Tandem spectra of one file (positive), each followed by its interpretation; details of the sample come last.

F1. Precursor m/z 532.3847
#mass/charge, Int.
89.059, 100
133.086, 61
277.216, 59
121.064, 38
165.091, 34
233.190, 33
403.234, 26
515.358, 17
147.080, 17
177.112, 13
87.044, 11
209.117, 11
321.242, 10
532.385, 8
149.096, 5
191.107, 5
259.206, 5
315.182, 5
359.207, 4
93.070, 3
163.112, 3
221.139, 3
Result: Likely CC(C)(C)CC(C)(C)c1ccc(OCCOCCOCCOCCOCCOCCOCCO)cc1 (C28H50O8, [M+NH4]+). Elutes at 10.3 min.
Annotated peaks: 87.044 C4H7O2+ | 121.064 C8H9O+ | 147.080 C10H11O+ | 149.096 C10H13O+ | 165.091 C10H13O2+ | 191.107 C12H15O2+ | 209.117 C12H17O3+ | 233.190 C16H25O+ (piece *CCOc1ccc(C(C)(C)CC(C)(C)C)cc1) | 259.206 C18H27O+ | 277.216 C18H29O2+ (piece *CCOCCOc1ccc(C(C)(C)CC(C)(C)C)cc1) | 403.234 C20H35O8+ (piece *c1ccc(OCCOCCOCCOCCOCCOCCOCCO)cc1) | 515.358 C28H51O8+ (loss of NH3) | 532.385 C28H54NO8+ precursor
Ranked candidates for C28H50O8 [M+NH4]+: CC(C)(C)CC(C)(C)c1ccc(OCCOCCOCCOCCOCCOCCOCCO)cc1, p=0.74 | not listed, p=0.26

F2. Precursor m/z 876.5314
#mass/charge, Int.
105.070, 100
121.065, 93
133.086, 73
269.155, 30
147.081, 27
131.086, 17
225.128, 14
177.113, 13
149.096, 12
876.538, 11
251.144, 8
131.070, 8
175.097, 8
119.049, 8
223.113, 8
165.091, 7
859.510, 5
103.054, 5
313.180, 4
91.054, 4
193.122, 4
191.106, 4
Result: Likely formula C44H74O16 ([M+NH4]+, ion C44H78NO16+). Elutes at 10.1 min.
Annotated peaks: 91.054 C7H7+ | 103.054 C8H7+ | 105.070 C8H9+ | 119.049 C8H7O+ | 121.065 C8H9O+ | 131.070 C6H11O3+ | 131.086 C10H11+ | 133.086 C6H13O3+ | 147.081 C10H11O+ | 149.096 C10H13O+ | 165.091 C10H13O2+ | 175.097 C8H15O4+ | 177.113 C8H17O4+ | 191.106 C12H15O2+ | 193.122 C12H17O2+ | 251.144 C18H19O+ | 313.180 C20H25O3+ | 876.538 C44H78NO16+ precursor
Ranked candidates for C44H74O16 [M+NH4]+: OCCOCCOCCOCCOCCOCCOCCOCCOCCOCCOCCOCCOCCOCCOCCOc1ccc(CCc2ccccc2)cc1 (in silico), p=0.06 | CC(c1ccccc1)c1ccc(OCCOCCOCCOCCOCCOCCOCCOCCOCCOCCOCCOCCOCCOCCOCCO)cc1 (in silico), p=0.04 | not listed, p=0.90

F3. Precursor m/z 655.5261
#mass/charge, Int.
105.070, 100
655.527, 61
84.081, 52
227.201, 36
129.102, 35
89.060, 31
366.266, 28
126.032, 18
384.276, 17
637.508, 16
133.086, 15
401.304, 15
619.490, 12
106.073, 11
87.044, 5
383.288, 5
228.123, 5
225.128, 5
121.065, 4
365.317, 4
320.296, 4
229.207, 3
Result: Best ion formula, uncertain: C37H71N2O7+. The call may need more than this one scan. Elutes at 10.1 min.
Annotated peaks: 84.081 C5H10N+ | 87.044 C4H7O2+ | 105.070 C8H9+ | 121.065 C8H9O+ | 126.032 C6H6O3+• | 129.102 C6H13N2O+ | 225.128 C16H17O+ | 227.201 C14H27O2+ | 228.123 C11H18NO4+ | 365.317 C22H41N2O2+ | 655.527 C37H71N2O7+ precursor
Ranked candidates for C37H70N2O7 [M+H]+: CC(C)CCCCCCCCCCCC(=O)OC(CCCCCCCCCCCC(C)C)CC(=O)NCC(=O)NC(CO)C(=O)O, p=0.21 | NAGlySer 15:0/17:0, CCCCCCCCCCCCCCC(=O)OC(CCCCCCCC)CCCCCCCC(=O)NCC(=O)NC(CO)C(=O)O, p=0.07 | not listed, p=0.72

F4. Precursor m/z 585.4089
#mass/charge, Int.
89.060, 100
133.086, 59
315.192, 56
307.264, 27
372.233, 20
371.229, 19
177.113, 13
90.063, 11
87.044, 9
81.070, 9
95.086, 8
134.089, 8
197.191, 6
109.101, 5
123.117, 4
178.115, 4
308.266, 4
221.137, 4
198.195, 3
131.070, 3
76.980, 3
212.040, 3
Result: Small ions: 133.086 C6H13O3+, 109.101 C8H13+, 95.086 C7H11+, 89.060 C4H9O2+, 87.044 C4H7O2+, 81.070 C6H9+. Possible markers: 133.086 (polyethylene glycol unit), 89.060 (polyethylene glycol unit). Elutes at 10.1 min.

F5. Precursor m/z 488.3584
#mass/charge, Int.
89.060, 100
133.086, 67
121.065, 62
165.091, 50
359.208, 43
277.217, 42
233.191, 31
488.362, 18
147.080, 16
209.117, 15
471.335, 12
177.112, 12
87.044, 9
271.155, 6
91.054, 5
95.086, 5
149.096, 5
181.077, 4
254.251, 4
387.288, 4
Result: Likely CC(C)(C)CC(C)(C)c1ccc(OCCOCCOCCOCCOCCOCCO)cc1 (C26H46O7, [M+NH4]+). Class: Benzene and substituted derivatives. Elutes at 10.3 min.
Annotated peaks: 87.044 C4H7O2+ | 91.054 C7H7+ | 95.086 C7H11+ | 121.065 C8H9O+ | 147.080 C10H11O+ | 149.096 C10H13O+ | 165.091 C10H13O2+ | 209.117 C12H17O3+ | 233.191 C16H25O+ (piece *CCOc1ccc(C(C)(C)CC(C)(C)C)cc1) | 271.155 C14H23O5+ | 488.362 C26H50NO7+ precursor
Ranked candidates for C26H46O7 [M+NH4]+: CC(C)(C)CC(C)(C)c1ccc(OCCOCCOCCOCCOCCOCCO)cc1, p=0.77 | not listed, p=0.23

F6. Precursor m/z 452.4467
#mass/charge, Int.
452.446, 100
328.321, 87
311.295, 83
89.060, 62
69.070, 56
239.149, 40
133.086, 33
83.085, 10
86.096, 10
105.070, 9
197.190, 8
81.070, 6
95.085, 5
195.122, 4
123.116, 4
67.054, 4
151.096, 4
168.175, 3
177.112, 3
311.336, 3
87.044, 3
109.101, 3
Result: Best ion formula, uncertain: C29H58NO2+. Elutes at 10.3 min.
Annotated peaks: 67.054 C5H7+ | 69.070 C5H9+ | 81.070 C6H9+ | 83.085 C6H11+ | 86.096 C5H12N+ | 95.085 C7H11+ | 105.070 C8H9+ | 123.116 C9H15+ | 197.190 C13H25O+ | 311.295 C20H39O2+ (loss of C9H19N) | 328.321 C20H42NO2+ (loss of C9H16) | 452.446 C29H58NO2+ precursor

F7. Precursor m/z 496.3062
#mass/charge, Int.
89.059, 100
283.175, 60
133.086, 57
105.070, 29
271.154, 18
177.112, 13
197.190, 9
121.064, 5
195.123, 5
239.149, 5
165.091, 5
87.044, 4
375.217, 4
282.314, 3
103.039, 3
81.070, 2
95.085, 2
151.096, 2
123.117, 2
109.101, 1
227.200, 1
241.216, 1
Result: Small ions: 133.086 C6H13O3+, 121.064 C8H9O+, 105.070 C8H9+, 89.059 C4H9O2+. Possible markers: 133.086 (polyethylene glycol unit), 89.059 (polyethylene glycol unit). Candidate ion formulas, none certain: C23H47NO8P+ (97% of fragment height). Elutes at 10.3 min.

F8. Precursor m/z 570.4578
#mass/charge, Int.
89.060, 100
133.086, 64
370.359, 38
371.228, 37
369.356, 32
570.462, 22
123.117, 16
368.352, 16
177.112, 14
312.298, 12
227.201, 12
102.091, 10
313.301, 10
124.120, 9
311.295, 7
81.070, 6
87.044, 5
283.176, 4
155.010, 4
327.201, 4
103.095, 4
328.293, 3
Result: Likely formula C29H60O9 ([M+NH4]+, ion C29H64NO9+). This scan alone may not settle the call. Elutes at 10.3 min.
Annotated peaks: 81.070 C6H9+ | 87.044 C4H7O2+ | 89.060 C4H9O2+ | 123.117 C9H15+ | 133.086 C6H13O3+ | 177.112 C8H17O4+ | 227.201 C14H27O2+ | 283.176 C12H27O7+ | 311.295 C20H39O2+ | 371.228 C16H35O9+ (loss of C13H29N) | 570.462 C29H64NO9+ precursor
Ranked candidates for C29H60O9 [M+NH4]+: CCCCCCCCCCCC(C)OCCOCCOCCOCCOCCOCCOCCOCCO, p=0.23 | CCCCCCCCCCCCCOCCOCCOCCOCCOCCOCCOCCOCCO, p=0.13 | CCCCCCCCCCC(CC)OCCOCCOCCOCCOCCOCCOCCOCCO (in silico), p=0.03 | CCCCCCC(CCCCCC)OCCOCCOCCOCCOCCOCCOCCOCCO (in silico), p=0.03 | not listed, p=0.58

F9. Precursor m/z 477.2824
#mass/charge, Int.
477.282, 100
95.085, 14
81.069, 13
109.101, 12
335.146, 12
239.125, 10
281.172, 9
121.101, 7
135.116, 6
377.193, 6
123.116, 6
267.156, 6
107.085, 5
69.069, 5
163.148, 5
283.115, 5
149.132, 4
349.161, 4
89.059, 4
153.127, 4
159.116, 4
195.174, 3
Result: Small ions: 163.148 C12H19+, 159.116 C12H15+, 153.127 C10H17O+, 149.132 C11H17+, 135.116 C10H15+, 123.116 C9H15+, 121.101 C9H13+, 109.101 C8H13+, 107.085 C8H11+, 95.085 C7H11+, 89.059 C4H9O2+, 81.069 C6H9+, 69.069 C5H9+. Possible markers: 89.059 (polyethylene glycol unit). Candidate ion formulas, none certain: C25H42NaO7+ (100% of fragment height). Elutes at 10.3 min.

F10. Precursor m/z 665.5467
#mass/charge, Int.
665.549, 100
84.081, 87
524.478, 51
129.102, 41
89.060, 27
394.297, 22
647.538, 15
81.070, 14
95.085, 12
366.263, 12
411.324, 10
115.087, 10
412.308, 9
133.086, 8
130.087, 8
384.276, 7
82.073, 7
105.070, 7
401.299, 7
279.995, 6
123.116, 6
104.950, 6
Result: Small ions: 133.086 C6H13O3+, 130.087 C6H12NO2+, 129.102 C6H13N2O+, 123.116 C9H15+, 115.087 C5H11N2O+, 105.070 C8H9+, 95.085 C7H11+, 89.060 C4H9O2+, 84.081 C5H10N+, 81.070 C6H9+. Possible markers: 89.060 (polyethylene glycol unit), 84.081 (lysine or pipecolate immonium). Elutes at 10.3 min.

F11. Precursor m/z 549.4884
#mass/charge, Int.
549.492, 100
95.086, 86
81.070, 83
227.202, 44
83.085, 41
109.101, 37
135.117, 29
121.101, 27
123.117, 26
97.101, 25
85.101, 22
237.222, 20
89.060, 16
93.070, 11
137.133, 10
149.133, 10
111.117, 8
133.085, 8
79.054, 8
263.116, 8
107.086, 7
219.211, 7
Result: Small ions: 135.117 C10H15+, 133.085 C6H13O3+, 123.117 C9H15+, 121.101 C9H13+, 111.117 C8H15+, 109.101 C8H13+, 107.086 C8H11+, 97.101 C7H13+, 95.086 C7H11+, 93.070 C7H9+, 89.060 C4H9O2+, 85.101 C6H13+, 83.085 C6H11+, 81.070 C6H9+, 79.054 C6H7+. Possible markers: 89.060 (polyethylene glycol unit). Elutes at 10.3 min.

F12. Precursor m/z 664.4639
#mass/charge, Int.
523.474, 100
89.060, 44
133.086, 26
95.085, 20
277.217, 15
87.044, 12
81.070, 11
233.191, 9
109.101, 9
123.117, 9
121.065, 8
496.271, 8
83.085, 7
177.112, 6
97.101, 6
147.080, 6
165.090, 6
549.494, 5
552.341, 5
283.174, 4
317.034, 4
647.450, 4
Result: Likely formula C34H62O11 ([M+NH4]+, ion C34H66NO11+). This scan alone may not settle the call. Elutes at 10.2 min.
Annotated peaks: 81.070 C6H9+ | 83.085 C6H11+ | 87.044 C4H7O2+ | 89.060 C4H9O2+ | 95.085 C7H11+ | 97.101 C7H13+ | 109.101 C8H13+ | 121.065 C8H9O+ | 123.117 C9H15+ | 133.086 C6H13O3+ | 147.080 C10H11O+ | 165.090 C10H13O2+ | 177.112 C8H17O4+ | 233.191 C16H25O+ | 277.217 C18H29O2+
Ranked candidates for C34H62O11 [M+NH4]+: Oxtoxynol-10, CC(C)(C)CC(C)(C)c1ccc(OCCOCCOCCOCCOCCOCCOCCOCCOCCOCCO)cc1, p=0.34 | CCCCCCCCc1ccc(OCCOCCOCCOCCOCCOCCOCCOCCOCCOCCO)cc1, p=0.08 | not listed, p=0.58

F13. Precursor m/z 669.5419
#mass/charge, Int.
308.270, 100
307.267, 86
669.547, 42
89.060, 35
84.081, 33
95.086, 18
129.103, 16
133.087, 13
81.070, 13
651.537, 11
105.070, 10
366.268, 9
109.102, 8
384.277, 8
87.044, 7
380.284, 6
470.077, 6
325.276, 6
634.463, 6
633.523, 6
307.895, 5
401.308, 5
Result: Small ions: 109.102 C8H13+, 105.070 C8H9+, 95.086 C7H11+, 89.060 C4H9O2+, 87.044 C4H7O2+, 84.081 C5H10N+, 81.070 C6H9+. Possible markers: 89.060 (polyethylene glycol unit), 84.081 (lysine or pipecolate immonium). Elutes at 10.2 min.

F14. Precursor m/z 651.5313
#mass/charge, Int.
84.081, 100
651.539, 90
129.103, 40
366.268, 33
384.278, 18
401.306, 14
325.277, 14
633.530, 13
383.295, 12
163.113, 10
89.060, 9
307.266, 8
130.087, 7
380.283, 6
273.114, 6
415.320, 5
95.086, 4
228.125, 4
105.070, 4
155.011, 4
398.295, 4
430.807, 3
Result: Small ions: 89.060 C4H9O2+, 84.081 C5H10N+. Possible markers: 84.081 (lysine or pipecolate immonium). Elutes at 10.2 min.

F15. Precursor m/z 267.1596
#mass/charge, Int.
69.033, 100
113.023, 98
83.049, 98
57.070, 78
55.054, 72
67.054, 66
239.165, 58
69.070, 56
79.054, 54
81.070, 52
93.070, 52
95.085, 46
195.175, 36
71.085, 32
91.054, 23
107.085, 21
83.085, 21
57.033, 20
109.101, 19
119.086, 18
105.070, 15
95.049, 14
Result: Likely formula C15H22O4 ([M+H]+, ion C15H23O4+). Elutes at 10.4 min.
Annotated peaks: 55.054 C4H7+ | 57.033 C3H5O+ | 57.070 C4H9+ | 67.054 C5H7+ | 69.033 C4H5O+ (loss of C11H18O3) | 69.070 C5H9+ (loss of C10H14O4) | 71.085 C5H11+ (loss of C10H12O4) | 79.054 C6H7+ (loss of C9H16O4) | 81.070 C6H9+ (loss of C9H14O4) | 83.049 C5H7O+ (loss of C10H16O3) | 83.085 C6H11+ (loss of C9H12O4) | 91.054 C7H7+ (loss of C8H16O4) | 93.070 C7H9+ (loss of C8H14O4) | 95.049 C6H7O+ (loss of C9H16O3) | 95.085 C7H11+ (loss of C8H12O4) | 105.070 C8H9+ (loss of C7H14O4) | 107.085 C8H11+ (loss of C7H12O4) | 109.101 C8H13+ (loss of C7H10O4) | 113.023 C5H5O3+ (loss of C10H18O) | 119.086 C9H11+ (loss of C6H12O4) | 195.175 C13H23O+ (loss of C2O3)
Ranked candidates: Agglomerin, C=C1OC(=O)C(C(=O)CCCCCCCCC)=C1O as [M+H]+, p=0.26 | 4-decanoyl-3-hydroxy-2-(hydroxymethyl)-2H-furan-5-one, CCCCCCCCCC(=O)C1=C(O)C(CO)OC1=O as [M+H-H2O]+, p=0.04 | not listed, p=0.70

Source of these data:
Source: Streptomyces coelicolor
MS platform: Orbitrap ID-X
Method: Orbitrap ID-X LC-MS/MS
Extract: ethyl acetate
Project: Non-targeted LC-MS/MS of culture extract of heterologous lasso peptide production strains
